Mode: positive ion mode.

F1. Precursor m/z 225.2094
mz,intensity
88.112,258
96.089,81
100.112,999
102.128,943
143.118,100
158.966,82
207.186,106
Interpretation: Unknown. The spectrum may be mixed. It comes off at 1192 s. Collision energy 21.

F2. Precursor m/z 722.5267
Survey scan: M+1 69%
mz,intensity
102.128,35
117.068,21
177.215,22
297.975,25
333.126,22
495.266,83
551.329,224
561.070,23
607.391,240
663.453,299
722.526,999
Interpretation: Candidate ion formulas, none certain: C45H73NO4P+ 0.29. Neutral losses: C3H9N to 663.453. It comes off at 1194 s. Collision energy 21.

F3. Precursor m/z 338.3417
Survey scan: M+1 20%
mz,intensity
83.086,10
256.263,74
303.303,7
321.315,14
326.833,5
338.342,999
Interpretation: Likely formula C22H43NO ([M+H]+, ion C22H44NO+). Confidence 0.75. It comes off at 1195 s. Collision energy 21.
Structure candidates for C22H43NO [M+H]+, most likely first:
  N-cyclohexylhexadecanamide, CCCCCCCCCCCCCCCC(=O)NC1CCCCC1 (0.11)
  other (0.89)
Assigned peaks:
  m/z 338.342 precursor
  m/z 321.315 C22H41O+ (loss of NH3)
  m/z 256.263 C16H34NO+ (loss of C6H10)
  m/z 83.086 C6H11+

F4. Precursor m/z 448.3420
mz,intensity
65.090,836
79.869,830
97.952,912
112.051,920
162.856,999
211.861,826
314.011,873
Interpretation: Best ion formula, uncertain: C27H46NO4+. Some main peaks are unassigned, so the spectrum may be mixed. It comes off at 1197 s. Collision energy 21.

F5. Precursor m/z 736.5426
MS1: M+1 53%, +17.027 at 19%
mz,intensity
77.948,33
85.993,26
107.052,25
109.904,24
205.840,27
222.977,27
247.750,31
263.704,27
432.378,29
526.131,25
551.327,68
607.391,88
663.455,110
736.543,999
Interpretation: Best ion formula, uncertain: C51H71NNaO+. This scan alone may not settle the call. It comes off at 1198 s. Collision energy 21.

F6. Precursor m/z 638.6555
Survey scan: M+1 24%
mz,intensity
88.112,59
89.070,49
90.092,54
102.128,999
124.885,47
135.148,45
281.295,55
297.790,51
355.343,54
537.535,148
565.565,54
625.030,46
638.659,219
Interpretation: Candidate ion formulas, none certain: C40H84N3O2+ 0.41. It comes off at 1199 s. Collision energy 21.

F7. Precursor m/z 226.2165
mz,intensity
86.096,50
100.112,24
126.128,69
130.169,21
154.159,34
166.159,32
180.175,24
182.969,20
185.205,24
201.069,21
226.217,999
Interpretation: Best ion formula, uncertain: C14H28NO+. Confidence 0.86. It comes off at 1201 s. Collision energy 21.
Assigned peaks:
  m/z 226.217 precursor
  m/z 180.175 C12H22N+ (loss of C2H6O)
  m/z 166.159 C11H20N+ (loss of C3H8O)
  m/z 154.159 C10H20N+ (loss of C4H8O)
  m/z 126.128 C8H16N+
  m/z 100.112 C6H14N+
  m/z 86.096 C5H12N+

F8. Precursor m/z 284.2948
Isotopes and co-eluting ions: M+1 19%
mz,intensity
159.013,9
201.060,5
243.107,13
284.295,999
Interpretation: Composition C18H38NO+; not identified further. Possibly formed in the source. It comes off at 1203 s. Collision energy 21.

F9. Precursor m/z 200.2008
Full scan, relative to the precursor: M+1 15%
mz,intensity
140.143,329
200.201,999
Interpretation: Likely formula C12H25NO ([M+H]+, ion C12H26NO+). Confidence 0.76. It comes off at 1205 s. Collision energy 21.
Assigned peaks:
  m/z 200.201 precursor
  m/z 140.143 C9H18N+ (loss of C3H8O)

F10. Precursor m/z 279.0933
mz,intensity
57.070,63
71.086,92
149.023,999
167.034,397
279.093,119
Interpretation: Not annotated. The spectrum may be mixed. It comes off at 1206 s. Collision energy 21.

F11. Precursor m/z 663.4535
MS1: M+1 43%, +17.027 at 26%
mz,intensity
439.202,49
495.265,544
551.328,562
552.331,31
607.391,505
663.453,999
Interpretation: Likely Tris(2,4-di-tert-butylphenyl)phosphate, CC(C)(C)c1ccc(OP(=O)(Oc2ccc(C(C)(C)C)cc2C(C)(C)C)Oc2ccc(C(C)(C)C)cc2C(C)(C)C)c(C(C)(C)C)c1 (C42H63O4P, [M+H]+). Class: Organic phosphoric acids and derivatives. Confidence 0.81. It comes off at 1207 s. Collision energy 21.
Structure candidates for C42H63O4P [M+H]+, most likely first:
  Tris(2,4-di-tert-butylphenyl)phosphate, CC(C)(C)c1ccc(OP(=O)(Oc2ccc(C(C)(C)C)cc2C(C)(C)C)Oc2ccc(C(C)(C)C)cc2C(C)(C)C)c(C(C)(C)C)c1 (0.81)
  other (0.19)
Assigned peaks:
  m/z 663.453 precursor
  m/z 607.391 C38H56O4P+ (loss of C4H8)
  m/z 551.328 C34H48O4P+
  m/z 495.265 C30H40O4P+
  m/z 439.202 C26H32O4P+

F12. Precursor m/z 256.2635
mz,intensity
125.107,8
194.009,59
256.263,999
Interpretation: Composition C16H34NO+; not identified further. Possibly formed in the source. The spectrum may be mixed. It comes off at 1208 s. Collision energy 21.

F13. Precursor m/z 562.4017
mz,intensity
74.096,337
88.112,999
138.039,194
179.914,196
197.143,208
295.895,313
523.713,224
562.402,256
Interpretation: Unknown. The spectrum may be mixed. It comes off at 1209 s. Collision energy 21.

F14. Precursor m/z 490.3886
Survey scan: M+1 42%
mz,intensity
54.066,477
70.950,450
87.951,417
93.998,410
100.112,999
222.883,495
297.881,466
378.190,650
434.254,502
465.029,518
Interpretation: Best ion formula, uncertain: C30H52NO4+. Some main peaks are unassigned, so the spectrum may be mixed. It comes off at 1209 s. Collision energy 21.

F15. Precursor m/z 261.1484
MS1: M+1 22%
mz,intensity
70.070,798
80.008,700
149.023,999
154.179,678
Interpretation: Best ion formula, uncertain: C16H21O3+. It comes off at 1211 s. Collision energy 21.

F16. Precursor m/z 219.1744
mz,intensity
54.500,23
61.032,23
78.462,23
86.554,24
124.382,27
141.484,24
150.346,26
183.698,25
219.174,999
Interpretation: Best ion formula, uncertain: C15H23O+. This scan alone may not settle the call. It comes off at 1212 s. Collision energy 21.

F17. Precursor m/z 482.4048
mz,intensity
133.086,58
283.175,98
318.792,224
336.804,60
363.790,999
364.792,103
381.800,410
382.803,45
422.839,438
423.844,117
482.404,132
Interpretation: Best ion formula, uncertain: C25H56NO7+. This spectrum alone may not be enough to confirm it. Some main peaks are unassigned, so the spectrum may be mixed. The spectrum may be mixed. It comes off at 1213 s. Collision energy 21.

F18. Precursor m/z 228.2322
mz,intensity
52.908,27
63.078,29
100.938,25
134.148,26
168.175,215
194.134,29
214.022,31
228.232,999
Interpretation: No annotation. It comes off at 1215 s. Collision energy 21.

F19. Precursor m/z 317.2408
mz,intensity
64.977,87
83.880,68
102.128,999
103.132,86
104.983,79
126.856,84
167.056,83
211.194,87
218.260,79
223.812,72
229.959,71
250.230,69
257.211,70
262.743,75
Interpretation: No confident match or formula. It comes off at 1216 s. Collision energy 21.

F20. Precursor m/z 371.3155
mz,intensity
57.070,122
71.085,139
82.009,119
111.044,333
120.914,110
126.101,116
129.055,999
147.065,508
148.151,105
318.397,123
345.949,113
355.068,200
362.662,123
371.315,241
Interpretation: Likely Di(2-ethylhexyl) adipate, CCCCC(CC)COC(=O)CCCCC(=O)OCC(CC)CCCC (C22H42O4, [M+H]+). Class: Fatty Acyls. Confidence 0.86. It comes off at 1216 s. Collision energy 21.
Structure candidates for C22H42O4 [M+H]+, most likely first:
  Di(2-ethylhexyl) adipate, CCCCC(CC)COC(=O)CCCCC(=O)OCC(CC)CCCC (0.86)
  Dioctyl adipate, CCCCCCCCOC(=O)CCCCC(=O)OCCCCCCCC (0.03)
  other (0.11)
Assigned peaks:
  m/z 371.315 precursor
  m/z 147.065 C6H11O4+
  m/z 129.055 C6H9O3+
  m/z 111.044 C6H7O2+
  m/z 71.085 C5H11+
  m/z 57.070 C4H9+

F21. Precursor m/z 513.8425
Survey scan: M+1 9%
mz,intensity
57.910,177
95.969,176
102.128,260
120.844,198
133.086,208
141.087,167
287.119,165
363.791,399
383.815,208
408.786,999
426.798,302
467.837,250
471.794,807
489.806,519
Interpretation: Reads as inorganic or metal-containing ion. Confidence 0.80. It comes off at 1217 s. Collision energy 21.

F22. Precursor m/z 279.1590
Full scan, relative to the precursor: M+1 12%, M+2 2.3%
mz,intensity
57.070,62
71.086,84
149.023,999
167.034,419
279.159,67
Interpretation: [M+H]+ of C16H22O4; best candidate, uncertain: MEHP, CCCCC(CC)COC(=O)c1ccccc1C(=O)O. Class: Benzene and substituted derivatives. Confidence 0.67. It comes off at 1218 s. Collision energy 21.
Structure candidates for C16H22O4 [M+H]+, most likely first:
  MEHP, CCCCC(CC)COC(=O)c1ccccc1C(=O)O (0.67)
  Octyl hydrogen phthalate, CCCCCCCCOC(=O)c1ccccc1C(=O)O (0.04)
  other (0.29)
Assigned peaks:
  m/z 279.159 precursor
  m/z 167.034 C8H7O4+
  m/z 149.023 C8H5O3+
  m/z 71.086 C5H11+
  m/z 57.070 C4H9+

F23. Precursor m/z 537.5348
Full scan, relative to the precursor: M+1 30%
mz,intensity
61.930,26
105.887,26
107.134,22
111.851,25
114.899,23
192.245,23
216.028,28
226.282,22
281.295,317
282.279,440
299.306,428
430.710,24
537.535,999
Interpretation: Likely N-[2-(hexadecanoylamino)ethyl]hexadecanamide, CCCCCCCCCCCCCCCC(=O)NCCNC(=O)CCCCCCCCCCCCCCC or a close isomer (C34H68N2O2, [M+H]+). Class: Fatty Acyls. Confidence 0.71. It comes off at 1218 s. Collision energy 21.
Structure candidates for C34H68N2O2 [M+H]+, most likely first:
  N-[2-(hexadecanoylamino)ethyl]hexadecanamide, CCCCCCCCCCCCCCCC(=O)NCCNC(=O)CCCCCCCCCCCCCCC (0.71)
  2-hexyl-N-[2-(2-hexyldecanoylamino)ethyl]decanamide, CCCCCCCCC(CCCCCC)C(=O)NCCNC(=O)C(CCCCCC)CCCCCCCC (0.04)
  other (0.25)
Assigned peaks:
  m/z 537.535 precursor
  m/z 299.306 C18H39N2O+
  m/z 282.279 C18H36NO+
  m/z 281.295 C18H37N2+

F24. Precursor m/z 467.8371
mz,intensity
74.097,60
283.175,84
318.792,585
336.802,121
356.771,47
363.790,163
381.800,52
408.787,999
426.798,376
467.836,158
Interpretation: Reads as inorganic or metal-containing ion. Confidence 0.80. It comes off at 1218 s. Collision energy 21.

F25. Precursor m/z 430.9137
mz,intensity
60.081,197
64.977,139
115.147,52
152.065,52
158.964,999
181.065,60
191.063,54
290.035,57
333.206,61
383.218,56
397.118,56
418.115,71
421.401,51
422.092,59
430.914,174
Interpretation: Reads as inorganic or metal-containing ion. This scan alone may not settle the call. Confidence 0.78. The spectrum may be mixed. It comes off at 1218 s. Collision energy 21.

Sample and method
Species: Homo sapiens; human cytomegalovirus
Mass spectrometer: Thermo Orbitrap Exploris 240
Study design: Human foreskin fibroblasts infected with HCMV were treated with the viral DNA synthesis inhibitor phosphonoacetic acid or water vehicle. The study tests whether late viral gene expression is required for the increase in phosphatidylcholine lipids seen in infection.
Treatment: HCMV infection with phosphonoacetic acid
Material: cultured primary fibroblast cells
Time: 72 hours post infection
Dose: 100 ug/mL
Method: positive mode, reversed phase C18
Strain: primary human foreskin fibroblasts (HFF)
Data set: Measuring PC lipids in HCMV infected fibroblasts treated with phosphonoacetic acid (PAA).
